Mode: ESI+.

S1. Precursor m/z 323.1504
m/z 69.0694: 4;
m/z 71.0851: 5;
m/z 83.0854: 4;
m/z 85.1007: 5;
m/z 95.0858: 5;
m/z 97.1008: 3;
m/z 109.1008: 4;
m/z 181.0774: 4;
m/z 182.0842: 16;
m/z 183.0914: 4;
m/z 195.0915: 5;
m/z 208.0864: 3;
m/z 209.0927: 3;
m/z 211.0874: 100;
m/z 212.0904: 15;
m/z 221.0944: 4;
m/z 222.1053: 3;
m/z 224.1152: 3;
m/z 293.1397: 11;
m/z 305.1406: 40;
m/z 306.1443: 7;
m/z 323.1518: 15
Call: Mass differences fit H2O to 305.1406, CH2O to 293.1397. Small ions: 85.1007 C6H13+, 71.0851 C5H11+. Candidate ion formulas, none certain: C18H19N4O2+, score 0.22. Elutes at 402 s.

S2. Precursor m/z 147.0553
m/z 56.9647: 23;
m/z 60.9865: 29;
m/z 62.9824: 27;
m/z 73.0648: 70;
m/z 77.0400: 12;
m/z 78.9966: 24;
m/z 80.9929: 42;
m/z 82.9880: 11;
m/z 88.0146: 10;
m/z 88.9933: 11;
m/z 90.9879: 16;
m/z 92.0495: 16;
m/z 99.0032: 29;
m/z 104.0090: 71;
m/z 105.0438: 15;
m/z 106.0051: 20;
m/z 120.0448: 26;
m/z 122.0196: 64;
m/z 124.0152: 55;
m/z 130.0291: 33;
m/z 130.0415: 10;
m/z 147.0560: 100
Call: Likely formula C8H6N2O ([M+H]+, ion C8H7N2O+). Some main peaks are unassigned, so the spectrum may be mixed. Elutes at 429 s.

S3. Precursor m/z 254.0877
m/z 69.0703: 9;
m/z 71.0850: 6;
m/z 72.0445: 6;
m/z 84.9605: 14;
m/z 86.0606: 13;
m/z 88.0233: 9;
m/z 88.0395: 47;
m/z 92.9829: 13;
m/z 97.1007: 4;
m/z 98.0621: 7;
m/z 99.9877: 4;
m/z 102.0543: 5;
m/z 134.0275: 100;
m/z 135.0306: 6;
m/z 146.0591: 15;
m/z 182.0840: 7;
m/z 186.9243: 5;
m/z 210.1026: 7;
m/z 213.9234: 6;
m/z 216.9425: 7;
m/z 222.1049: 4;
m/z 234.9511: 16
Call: Small ions: 88.0395 C3H6NO2+, 86.0606 C4H8NO+, 72.0445 C3H6NO+, 71.0850 C5H11+. Elutes at 398 s.

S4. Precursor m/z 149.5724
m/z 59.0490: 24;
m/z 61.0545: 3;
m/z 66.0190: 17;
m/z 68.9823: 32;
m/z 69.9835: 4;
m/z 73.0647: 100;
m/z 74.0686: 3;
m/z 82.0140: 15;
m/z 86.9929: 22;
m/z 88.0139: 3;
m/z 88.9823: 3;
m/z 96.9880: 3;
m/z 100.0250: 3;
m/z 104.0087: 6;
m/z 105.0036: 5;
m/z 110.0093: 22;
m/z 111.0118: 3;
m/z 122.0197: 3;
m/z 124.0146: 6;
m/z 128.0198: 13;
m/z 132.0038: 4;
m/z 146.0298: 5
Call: No annotation. Elutes at 416 s.

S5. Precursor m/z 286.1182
m/z 71.0858: 9 "C5H11+";
m/z 84.9595: 7;
m/z 120.0809: 16 "C8H10N+ (C7H6N2O3 lost)";
m/z 131.0028: 18;
m/z 149.0116: 12;
m/z 151.0086: 8;
m/z 197.0699: 8;
m/z 205.0764: 12 "C14H9N2+ (CH7NO3 lost)";
m/z 223.0871: 100 "C14H11N2O+ (CH5NO2 lost)";
m/z 224.0911: 20;
m/z 225.1037: 12;
m/z 240.1125: 20;
m/z 241.0993: 35;
m/z 242.1043: 9;
m/z 250.0993: 26;
m/z 251.0821: 12 "C15H11N2O2+ (H2O + NH3 lost)";
m/z 262.9289: 13;
m/z 263.9065: 30;
m/z 268.1089: 66 "C15H14N3O2+ (H2O lost)";
m/z 269.1112: 16;
m/z 271.1099: 10;
m/z 286.1188: 20 "C15H16N3O3+ (precursor)"
Call: Likely formula C15H15N3O3 ([M+H]+, ion C15H16N3O3+). Elutes at 367 s.

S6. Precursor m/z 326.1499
m/z 71.0851: 17 "C5H11+";
m/z 73.0290: 7 "C3H5O2+";
m/z 79.0534: 9 "C6H7+";
m/z 81.0691: 10 "C6H9+";
m/z 88.0399: 9 "C3H6NO2+";
m/z 120.0110: 7;
m/z 120.0442: 7 "C7H6NO+";
m/z 123.0458: 11;
m/z 130.0656: 20 "C9H8N+ (C9H12N2O3 lost)";
m/z 132.0803: 39 "C9H10N+ (C9H10N2O3 lost)";
m/z 144.0823: 40;
m/z 145.0768: 38 "C9H9N2+ (C9H11NO3 lost)";
m/z 159.0919: 100 "C10H11N2+ (C8H9NO3 lost)";
m/z 160.0966: 21;
m/z 170.0612: 12 "C11H8NO+ (C7H12N2O2 lost)";
m/z 174.0534: 12;
m/z 187.0877: 54 "C11H11N2O+ (C7H9NO2 lost)";
m/z 188.0909: 9;
m/z 233.0708: 11 "C15H9N2O+ (C3H11NO2 lost)";
m/z 245.8925: 9;
m/z 263.9073: 21;
m/z 309.3430: 10
Call: Ion formula probably C18H20N3O3+. Elutes at 429 s.

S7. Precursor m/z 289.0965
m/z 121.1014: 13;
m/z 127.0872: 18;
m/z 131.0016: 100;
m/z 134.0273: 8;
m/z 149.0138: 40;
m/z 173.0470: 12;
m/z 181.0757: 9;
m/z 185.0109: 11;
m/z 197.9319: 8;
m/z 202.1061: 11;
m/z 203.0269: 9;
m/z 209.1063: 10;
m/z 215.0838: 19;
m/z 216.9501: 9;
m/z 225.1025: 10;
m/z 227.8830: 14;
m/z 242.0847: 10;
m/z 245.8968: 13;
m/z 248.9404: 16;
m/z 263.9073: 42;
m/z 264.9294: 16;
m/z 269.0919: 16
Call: Mass differences fit HF to 269.0919. Small ions: 127.0872 C6H11N2O+, 121.1014 C9H13+. Elutes at 390 s.

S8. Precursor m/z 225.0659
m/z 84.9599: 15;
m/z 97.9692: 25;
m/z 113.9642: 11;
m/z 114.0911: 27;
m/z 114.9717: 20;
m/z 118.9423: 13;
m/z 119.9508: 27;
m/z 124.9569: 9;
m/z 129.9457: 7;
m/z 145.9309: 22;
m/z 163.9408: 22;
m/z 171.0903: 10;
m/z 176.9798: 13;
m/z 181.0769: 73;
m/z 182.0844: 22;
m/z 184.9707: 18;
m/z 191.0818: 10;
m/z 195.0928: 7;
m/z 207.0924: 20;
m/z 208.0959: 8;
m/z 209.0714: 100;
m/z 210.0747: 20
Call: Ion formula probably C13H9N2O2+. Another ion of the same compound would help confirm this. Some main peaks are unassigned, so the spectrum may be mixed. Elutes at 384 s.

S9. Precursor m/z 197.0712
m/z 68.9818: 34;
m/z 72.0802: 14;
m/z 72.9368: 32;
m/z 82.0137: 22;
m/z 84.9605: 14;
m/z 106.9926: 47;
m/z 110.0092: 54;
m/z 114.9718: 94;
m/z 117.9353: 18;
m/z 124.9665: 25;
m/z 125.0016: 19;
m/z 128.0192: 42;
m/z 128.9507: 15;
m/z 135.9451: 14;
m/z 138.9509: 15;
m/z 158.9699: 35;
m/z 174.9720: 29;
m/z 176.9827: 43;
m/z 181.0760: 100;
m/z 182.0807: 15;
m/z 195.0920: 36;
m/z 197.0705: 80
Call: Ion formula probably C12H9N2O+. Another ion of the same compound would help confirm this. Some main peaks are unassigned, so the spectrum may be mixed. Elutes at 421 s.

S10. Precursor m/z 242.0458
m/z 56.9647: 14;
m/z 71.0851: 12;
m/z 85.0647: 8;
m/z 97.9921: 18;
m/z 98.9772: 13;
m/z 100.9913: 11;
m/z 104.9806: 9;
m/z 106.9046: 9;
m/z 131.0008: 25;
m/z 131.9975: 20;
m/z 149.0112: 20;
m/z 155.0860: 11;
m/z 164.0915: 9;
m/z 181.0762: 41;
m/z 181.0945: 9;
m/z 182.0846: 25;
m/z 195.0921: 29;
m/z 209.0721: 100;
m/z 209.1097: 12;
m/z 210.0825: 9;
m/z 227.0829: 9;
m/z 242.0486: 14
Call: Not annotated. Elutes at 415 s.

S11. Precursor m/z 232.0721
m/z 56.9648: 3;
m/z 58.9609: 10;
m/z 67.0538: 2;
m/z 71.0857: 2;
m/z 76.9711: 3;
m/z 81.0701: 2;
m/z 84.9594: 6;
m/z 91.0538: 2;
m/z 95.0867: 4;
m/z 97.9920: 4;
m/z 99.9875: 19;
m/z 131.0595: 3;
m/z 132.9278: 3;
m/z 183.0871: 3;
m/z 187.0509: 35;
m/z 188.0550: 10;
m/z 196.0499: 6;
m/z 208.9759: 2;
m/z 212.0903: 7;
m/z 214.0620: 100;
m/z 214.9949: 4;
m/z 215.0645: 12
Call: Mass differences fit H2O to 214.0620, CH3NO to 187.0509. Candidate ion formulas, none certain: C11H10N3O3+, score 0.42. Elutes at 381 s.

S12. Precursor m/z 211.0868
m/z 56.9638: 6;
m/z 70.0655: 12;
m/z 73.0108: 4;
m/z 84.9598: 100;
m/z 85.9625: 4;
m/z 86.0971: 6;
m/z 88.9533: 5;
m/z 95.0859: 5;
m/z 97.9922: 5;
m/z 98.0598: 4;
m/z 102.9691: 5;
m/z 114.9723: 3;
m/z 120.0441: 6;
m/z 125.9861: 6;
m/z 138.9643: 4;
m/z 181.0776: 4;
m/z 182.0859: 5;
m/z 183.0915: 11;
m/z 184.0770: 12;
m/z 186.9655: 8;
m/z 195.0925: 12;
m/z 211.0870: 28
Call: Ion formula probably C13H11N2O+. This scan alone may not settle the call. Some main peaks are unassigned, so the spectrum may be mixed. Elutes at 407 s.

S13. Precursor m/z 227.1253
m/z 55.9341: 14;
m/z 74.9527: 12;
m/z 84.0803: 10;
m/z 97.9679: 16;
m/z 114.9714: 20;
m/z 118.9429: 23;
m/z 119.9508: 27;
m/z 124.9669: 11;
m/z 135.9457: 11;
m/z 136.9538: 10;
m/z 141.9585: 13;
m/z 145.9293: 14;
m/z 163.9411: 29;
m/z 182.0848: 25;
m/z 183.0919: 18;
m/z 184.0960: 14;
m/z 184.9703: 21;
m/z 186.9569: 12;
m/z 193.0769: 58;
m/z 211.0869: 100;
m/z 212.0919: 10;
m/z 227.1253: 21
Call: Small ions: 84.0803 C5H10N+. Elutes at 362 s.

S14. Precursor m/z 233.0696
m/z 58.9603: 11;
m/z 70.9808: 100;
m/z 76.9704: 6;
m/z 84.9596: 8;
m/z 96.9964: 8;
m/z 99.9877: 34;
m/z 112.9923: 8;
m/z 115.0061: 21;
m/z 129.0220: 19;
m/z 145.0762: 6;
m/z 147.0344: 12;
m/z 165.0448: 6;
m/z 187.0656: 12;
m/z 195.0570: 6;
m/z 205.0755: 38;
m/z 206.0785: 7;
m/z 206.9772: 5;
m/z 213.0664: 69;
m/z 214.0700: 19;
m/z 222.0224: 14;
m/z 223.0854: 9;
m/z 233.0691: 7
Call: Likely calcium adduct ion: CaC8H17O5+. Elutes at 412 s.

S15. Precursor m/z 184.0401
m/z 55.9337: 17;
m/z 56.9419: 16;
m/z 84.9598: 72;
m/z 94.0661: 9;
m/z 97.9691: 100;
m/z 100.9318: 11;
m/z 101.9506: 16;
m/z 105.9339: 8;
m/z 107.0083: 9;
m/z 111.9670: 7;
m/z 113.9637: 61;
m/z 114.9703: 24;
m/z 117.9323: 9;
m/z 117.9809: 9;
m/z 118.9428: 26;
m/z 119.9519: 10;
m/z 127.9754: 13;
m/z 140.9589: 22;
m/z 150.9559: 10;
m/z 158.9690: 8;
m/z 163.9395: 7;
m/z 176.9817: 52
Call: Likely inorganic or metal-containing ion. Elutes at 394 s.

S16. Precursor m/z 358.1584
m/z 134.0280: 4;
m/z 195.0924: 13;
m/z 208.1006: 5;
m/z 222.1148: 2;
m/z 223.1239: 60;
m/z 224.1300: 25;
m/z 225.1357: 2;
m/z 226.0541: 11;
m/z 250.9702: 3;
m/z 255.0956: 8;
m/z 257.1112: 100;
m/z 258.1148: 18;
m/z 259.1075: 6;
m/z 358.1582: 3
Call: Candidate ion formulas, none certain: C19H24N3O2S+, score 0.14. Elutes at 430 s.

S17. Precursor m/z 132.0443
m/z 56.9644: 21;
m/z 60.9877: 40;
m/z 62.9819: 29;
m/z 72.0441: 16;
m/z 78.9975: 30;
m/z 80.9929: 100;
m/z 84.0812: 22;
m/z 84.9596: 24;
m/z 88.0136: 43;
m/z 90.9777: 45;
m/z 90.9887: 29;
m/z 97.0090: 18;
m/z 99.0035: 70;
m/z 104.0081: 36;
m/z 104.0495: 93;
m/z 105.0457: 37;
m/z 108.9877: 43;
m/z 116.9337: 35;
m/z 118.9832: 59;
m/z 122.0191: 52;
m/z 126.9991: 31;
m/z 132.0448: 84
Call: Ion formula probably C8H6NO+. Some main peaks are unassigned, so the spectrum may be mixed. Elutes at 398 s.

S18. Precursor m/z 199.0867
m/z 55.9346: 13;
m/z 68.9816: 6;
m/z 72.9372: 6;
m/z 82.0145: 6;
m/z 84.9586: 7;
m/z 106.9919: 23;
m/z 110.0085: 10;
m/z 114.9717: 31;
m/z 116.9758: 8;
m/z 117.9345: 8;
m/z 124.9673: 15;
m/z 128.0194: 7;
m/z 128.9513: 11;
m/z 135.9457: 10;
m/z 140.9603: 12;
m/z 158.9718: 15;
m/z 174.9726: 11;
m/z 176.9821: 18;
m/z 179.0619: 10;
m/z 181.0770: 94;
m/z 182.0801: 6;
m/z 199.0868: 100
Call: Ion formula probably C12H11N2O+. This spectrum alone may not be enough to confirm it. Elutes at 397 s.

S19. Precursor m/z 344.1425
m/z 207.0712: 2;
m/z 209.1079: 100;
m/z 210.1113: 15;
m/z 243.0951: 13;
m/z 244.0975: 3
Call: Candidate ion formulas, none certain: C18H22N3O2S+, score 0.84. If right, neutral C18H21N3O2S, [M+H]+. Under C18H22N3O2S+: assigned ions: 243.0951 C14H15N2S+, 209.1079 C14H13N2+. Elutes at 418 s.

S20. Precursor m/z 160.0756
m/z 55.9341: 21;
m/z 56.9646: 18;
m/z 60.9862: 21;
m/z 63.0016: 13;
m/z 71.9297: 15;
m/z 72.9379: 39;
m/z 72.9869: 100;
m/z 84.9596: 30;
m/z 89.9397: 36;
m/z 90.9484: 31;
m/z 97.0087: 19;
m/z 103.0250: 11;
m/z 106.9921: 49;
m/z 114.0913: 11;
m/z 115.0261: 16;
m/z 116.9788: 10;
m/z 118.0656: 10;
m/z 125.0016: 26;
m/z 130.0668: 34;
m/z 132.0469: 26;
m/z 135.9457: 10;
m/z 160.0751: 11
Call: Ion formula C10H10NO+; adduct and structure open. This scan alone may not settle the call. Some main peaks are unassigned, so the spectrum may be mixed. Elutes at 401 s.

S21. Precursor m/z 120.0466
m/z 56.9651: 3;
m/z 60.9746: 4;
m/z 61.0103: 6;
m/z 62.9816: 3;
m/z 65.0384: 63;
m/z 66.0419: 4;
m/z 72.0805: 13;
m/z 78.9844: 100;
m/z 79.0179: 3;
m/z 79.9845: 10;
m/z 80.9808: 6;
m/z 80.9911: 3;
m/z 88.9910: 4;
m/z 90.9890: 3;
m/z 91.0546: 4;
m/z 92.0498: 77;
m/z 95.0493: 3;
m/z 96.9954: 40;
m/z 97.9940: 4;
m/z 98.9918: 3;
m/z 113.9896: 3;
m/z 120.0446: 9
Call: Likely formula C7H5NO ([M+H]+, ion C7H6NO+). Some main peaks are unassigned, so the spectrum may be mixed. Elutes at 396 s.

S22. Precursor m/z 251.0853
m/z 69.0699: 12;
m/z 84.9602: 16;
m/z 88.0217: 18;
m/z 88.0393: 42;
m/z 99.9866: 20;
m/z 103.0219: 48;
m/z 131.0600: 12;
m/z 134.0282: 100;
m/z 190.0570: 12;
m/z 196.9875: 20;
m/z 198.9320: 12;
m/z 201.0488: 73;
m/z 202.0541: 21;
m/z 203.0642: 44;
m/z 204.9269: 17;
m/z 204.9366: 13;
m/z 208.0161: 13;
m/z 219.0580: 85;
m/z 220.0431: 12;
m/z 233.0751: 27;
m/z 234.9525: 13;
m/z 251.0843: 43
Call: Mass differences fit H2O to 233.0751, CH5N to 220.0431. Small ions: 131.0600 C8H7N2+, 88.0393 C3H6NO2+, 69.0699 C5H9+. Elutes at 401 s.

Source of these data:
Organism or sample type: Pseudomonas protegens
MS platform: maXis
Preparation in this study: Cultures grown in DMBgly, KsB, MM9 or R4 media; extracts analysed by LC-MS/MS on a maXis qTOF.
Strain: Pf5
Medium: DMBgly
Dataset: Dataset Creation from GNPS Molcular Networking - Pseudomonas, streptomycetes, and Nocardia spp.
